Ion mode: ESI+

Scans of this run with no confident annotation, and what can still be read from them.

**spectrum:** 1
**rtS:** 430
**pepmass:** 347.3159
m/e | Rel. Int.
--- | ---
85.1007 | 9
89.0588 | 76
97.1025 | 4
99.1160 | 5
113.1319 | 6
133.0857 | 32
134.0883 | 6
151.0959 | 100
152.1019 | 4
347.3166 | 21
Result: Likely 2-[2-(2-tetradecoxyethoxy)ethoxy]ethanol, CCCCCCCCCCCCCCOCCOCCOCCO or a close isomer (C20H42O4, [M+H]+).
Possible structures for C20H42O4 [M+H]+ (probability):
2-[2-(2-tetradecoxyethoxy)ethoxy]ethanol, CCCCCCCCCCCCCCOCCOCCOCCO (0.73)
not listed (0.27)
Peaks:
85.1007 C6H13+
99.1160 C7H15+
113.1319 C8H17+
151.0959 C6H15O4+
347.3166 C20H43O4+ (precursor)

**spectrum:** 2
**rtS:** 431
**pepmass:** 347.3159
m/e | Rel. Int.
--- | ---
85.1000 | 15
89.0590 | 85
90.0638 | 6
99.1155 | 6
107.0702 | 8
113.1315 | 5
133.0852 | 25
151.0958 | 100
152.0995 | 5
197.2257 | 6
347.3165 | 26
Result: Likely 2-[2-(2-tetradecoxyethoxy)ethoxy]ethanol, CCCCCCCCCCCCCCOCCOCCOCCO or a close isomer (C20H42O4, [M+H]+). Class: Organooxygen compounds.
Possible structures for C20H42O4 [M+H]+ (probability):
2-[2-(2-tetradecoxyethoxy)ethoxy]ethanol, CCCCCCCCCCCCCCOCCOCCOCCO (0.73)
not listed (0.27)
Peaks:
85.1000 C6H13+
99.1155 C7H15+
107.0702 C4H11O3+
113.1315 C8H17+
151.0958 C6H15O4+
197.2257 C14H29+
347.3165 C20H43O4+ (precursor)

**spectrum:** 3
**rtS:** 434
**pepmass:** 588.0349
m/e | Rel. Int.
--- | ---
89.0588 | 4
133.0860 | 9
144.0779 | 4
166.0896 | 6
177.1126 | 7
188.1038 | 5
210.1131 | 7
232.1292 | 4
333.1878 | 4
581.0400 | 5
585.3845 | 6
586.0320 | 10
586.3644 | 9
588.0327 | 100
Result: Small ions: 133.0860 C6H13O3+, 89.0588 C4H9O2+. Often a marker: 133.0860 (polyethylene glycol unit), 89.0588 (polyethylene glycol unit); isomers are possible.

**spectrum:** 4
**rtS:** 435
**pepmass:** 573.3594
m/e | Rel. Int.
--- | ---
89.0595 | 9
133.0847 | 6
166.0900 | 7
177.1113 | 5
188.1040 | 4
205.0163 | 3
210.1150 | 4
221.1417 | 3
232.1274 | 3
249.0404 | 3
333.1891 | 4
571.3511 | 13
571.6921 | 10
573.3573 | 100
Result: Small ions: 89.0595 C4H9O2+. Often a marker: 89.0595 (polyethylene glycol unit); isomers are possible.

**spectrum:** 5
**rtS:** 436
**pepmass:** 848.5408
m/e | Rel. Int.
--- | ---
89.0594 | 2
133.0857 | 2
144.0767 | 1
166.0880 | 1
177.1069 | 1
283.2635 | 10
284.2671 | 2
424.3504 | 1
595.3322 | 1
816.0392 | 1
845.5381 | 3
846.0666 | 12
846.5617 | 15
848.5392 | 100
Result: Small ions: 133.0857 C6H13O3+, 89.0594 C4H9O2+.

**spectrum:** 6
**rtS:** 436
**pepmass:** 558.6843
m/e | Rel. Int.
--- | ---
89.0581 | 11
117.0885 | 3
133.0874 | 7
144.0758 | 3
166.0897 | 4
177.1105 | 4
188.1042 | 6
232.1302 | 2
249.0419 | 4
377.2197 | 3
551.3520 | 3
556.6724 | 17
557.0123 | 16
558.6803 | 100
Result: Small ions: 144.0758 C5H10N3O2+.

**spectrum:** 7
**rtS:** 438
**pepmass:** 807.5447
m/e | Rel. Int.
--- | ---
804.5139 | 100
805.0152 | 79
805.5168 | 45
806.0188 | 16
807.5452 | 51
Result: Best ion formula, uncertain: C40H80NaO14+. Another ion of the same compound would help confirm this.

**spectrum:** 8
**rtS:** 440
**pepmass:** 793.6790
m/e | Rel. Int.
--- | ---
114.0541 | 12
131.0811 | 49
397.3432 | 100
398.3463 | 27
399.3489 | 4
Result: Best ion formula, uncertain: C46H89N4O6+. Another ion of the same compound would help confirm this.
Peaks:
114.0541 C5H8NO2+
131.0811 C5H11N2O2+

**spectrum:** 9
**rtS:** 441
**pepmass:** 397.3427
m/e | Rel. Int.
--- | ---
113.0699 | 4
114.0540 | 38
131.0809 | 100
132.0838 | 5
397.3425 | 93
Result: C23H45N2O3+; most likely C23H44N2O3 as [M+H]+. No structure assigned.
Possible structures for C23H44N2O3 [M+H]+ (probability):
CCCCCCCCCCCCCCCCCC(=O)NCCN1CCOC1=O (in silico) (0.16)
not listed (0.84)
Peaks:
113.0699 C5H9N2O+
114.0540 C5H8NO2+
131.0809 C5H11N2O2+
397.3425 C23H45N2O3+ (precursor)

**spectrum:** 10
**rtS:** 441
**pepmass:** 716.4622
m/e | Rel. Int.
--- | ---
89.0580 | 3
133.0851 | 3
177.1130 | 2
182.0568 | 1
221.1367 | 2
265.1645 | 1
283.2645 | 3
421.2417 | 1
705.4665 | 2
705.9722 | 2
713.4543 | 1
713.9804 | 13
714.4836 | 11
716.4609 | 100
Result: Best ion formula, uncertain: C34H70NO12S+. A better scan would help confirm this.

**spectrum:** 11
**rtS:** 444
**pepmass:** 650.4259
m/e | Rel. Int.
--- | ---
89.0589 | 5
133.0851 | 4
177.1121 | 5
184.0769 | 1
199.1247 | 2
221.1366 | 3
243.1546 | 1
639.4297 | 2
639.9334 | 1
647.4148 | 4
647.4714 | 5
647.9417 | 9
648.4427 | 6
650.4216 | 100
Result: Small ions: 89.0589 C4H9O2+. Often a marker: 89.0589 (polyethylene glycol unit); isomers are possible.

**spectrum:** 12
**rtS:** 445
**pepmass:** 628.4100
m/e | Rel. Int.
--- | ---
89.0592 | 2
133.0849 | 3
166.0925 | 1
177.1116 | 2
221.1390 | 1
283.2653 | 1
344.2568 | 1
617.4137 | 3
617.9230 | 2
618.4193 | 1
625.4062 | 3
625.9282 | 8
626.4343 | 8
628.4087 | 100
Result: Best ion formula, uncertain: C30H62NO10S+. A better scan would help confirm this.

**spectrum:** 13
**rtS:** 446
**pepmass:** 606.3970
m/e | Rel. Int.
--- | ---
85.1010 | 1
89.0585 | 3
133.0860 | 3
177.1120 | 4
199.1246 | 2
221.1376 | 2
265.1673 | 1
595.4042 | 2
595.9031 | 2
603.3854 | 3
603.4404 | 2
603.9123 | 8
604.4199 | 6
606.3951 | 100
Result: Small ions: 133.0860 C6H13O3+, 85.1010 C6H13+. Often a marker: 133.0860 (polyethylene glycol unit); isomers are possible.

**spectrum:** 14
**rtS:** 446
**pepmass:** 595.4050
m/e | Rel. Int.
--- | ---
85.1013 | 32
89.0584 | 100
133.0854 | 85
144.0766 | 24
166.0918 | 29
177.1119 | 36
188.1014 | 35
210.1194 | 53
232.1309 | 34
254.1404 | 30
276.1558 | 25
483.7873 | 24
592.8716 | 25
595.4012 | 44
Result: Small ions: 133.0854 C6H13O3+, 85.1013 C6H13+. Often a marker: 133.0854 (polyethylene glycol unit); isomers are possible.

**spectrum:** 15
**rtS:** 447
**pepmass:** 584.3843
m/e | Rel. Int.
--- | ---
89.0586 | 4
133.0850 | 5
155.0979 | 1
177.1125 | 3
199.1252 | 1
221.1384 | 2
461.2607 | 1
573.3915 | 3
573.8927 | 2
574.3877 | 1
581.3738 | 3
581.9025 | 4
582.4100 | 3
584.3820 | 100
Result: Small ions: 89.0586 C4H9O2+. Often a marker: 89.0586 (polyethylene glycol unit); isomers are possible.

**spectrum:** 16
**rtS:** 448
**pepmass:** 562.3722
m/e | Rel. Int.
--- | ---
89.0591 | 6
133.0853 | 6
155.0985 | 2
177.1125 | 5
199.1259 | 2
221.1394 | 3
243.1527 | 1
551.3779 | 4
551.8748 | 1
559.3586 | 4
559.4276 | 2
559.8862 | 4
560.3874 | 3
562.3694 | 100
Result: Small ions: 133.0853 C6H13O3+, 89.0591 C4H9O2+. Often a marker: 133.0853 (polyethylene glycol unit), 89.0591 (polyethylene glycol unit); isomers are possible.

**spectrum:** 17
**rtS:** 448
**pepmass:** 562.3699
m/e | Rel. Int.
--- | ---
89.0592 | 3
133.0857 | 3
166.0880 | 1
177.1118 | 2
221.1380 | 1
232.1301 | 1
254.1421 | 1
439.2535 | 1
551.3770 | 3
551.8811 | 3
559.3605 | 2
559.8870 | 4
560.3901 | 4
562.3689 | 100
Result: Small ions: 133.0857 C6H13O3+, 89.0592 C4H9O2+. Often a marker: 133.0857 (polyethylene glycol unit), 89.0592 (polyethylene glycol unit); isomers are possible.

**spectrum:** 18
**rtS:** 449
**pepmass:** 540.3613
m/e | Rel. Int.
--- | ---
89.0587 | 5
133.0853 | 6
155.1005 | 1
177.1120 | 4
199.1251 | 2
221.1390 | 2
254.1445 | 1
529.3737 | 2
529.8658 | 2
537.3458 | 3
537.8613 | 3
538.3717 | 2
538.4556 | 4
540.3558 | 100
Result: Small ions: 133.0853 C6H13O3+, 89.0587 C4H9O2+. Often a marker: 133.0853 (polyethylene glycol unit), 89.0587 (polyethylene glycol unit); isomers are possible.

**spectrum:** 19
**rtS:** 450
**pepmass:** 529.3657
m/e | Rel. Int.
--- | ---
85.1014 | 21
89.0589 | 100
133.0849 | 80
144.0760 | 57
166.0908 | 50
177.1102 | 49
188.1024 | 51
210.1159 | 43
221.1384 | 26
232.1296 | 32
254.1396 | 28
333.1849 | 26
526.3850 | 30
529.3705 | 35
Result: Small ions: 144.0760 C5H10N3O2+, 89.0589 C4H9O2+, 85.1014 C6H13+. Often a marker: 89.0589 (polyethylene glycol unit); isomers are possible.

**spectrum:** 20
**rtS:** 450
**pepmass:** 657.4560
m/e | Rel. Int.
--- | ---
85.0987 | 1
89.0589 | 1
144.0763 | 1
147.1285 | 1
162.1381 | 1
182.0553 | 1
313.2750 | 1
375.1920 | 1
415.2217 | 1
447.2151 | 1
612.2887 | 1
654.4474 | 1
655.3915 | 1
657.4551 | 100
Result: Best ion formula, uncertain: C34H66NaO10+. A better scan would help confirm this.

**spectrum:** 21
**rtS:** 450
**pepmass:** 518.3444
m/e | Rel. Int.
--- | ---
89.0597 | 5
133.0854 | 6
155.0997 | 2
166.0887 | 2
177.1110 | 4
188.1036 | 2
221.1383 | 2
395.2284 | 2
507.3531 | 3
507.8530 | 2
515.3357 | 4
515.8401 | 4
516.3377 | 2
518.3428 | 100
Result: Small ions: 133.0854 C6H13O3+, 89.0597 C4H9O2+. Often a marker: 133.0854 (polyethylene glycol unit), 89.0597 (polyethylene glycol unit); isomers are possible.

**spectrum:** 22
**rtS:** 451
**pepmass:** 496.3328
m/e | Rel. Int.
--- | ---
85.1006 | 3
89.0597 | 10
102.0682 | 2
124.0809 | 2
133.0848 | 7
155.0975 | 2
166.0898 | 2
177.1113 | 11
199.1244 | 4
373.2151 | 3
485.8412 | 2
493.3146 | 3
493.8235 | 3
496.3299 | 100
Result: Small ions: 89.0597 C4H9O2+, 85.1006 C6H13+. Often a marker: 89.0597 (polyethylene glycol unit); isomers are possible.

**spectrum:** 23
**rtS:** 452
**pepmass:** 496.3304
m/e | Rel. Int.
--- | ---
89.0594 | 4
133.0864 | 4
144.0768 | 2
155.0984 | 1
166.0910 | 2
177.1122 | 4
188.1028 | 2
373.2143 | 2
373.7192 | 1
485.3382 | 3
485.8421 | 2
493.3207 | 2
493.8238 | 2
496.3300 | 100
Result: Small ions: 89.0594 C4H9O2+. Often a marker: 89.0594 (polyethylene glycol unit); isomers are possible.

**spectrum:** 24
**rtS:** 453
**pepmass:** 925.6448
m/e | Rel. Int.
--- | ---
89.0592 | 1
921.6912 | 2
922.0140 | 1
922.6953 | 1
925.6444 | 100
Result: Best ion formula, uncertain: C46H94NaO16+. Another ion of the same compound would help confirm this.

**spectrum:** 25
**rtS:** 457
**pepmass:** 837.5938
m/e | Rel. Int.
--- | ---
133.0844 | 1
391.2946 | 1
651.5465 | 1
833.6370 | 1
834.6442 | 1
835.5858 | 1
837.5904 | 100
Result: Best ion formula, uncertain: C42H86NaO14+. Another ion of the same compound would help confirm this.

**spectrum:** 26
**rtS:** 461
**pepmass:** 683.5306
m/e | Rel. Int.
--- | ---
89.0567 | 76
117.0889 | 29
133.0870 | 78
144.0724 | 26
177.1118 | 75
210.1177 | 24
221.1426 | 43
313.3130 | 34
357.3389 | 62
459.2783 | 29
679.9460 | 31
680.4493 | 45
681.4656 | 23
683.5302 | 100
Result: Best ion formula, uncertain: C36H75O11+. A better scan would help confirm this.

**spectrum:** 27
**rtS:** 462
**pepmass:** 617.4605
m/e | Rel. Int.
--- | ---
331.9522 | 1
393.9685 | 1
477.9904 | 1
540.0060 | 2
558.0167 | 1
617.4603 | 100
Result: Best ion formula, uncertain: C32H66NaO9+. Another ion of the same compound would help confirm this.

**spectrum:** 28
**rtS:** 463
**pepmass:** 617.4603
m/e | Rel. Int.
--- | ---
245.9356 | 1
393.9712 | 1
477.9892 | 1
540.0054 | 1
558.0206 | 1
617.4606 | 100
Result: Best ion formula, uncertain: C32H66NaO9+. Another ion of the same compound would help confirm this.

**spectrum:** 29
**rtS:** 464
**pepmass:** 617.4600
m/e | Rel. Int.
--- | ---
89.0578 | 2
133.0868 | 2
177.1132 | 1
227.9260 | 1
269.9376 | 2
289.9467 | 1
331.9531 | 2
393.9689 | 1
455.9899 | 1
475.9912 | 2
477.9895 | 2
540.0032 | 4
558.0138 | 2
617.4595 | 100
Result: Best ion formula, uncertain: C32H66NaO9+. Another ion of the same compound would help confirm this.
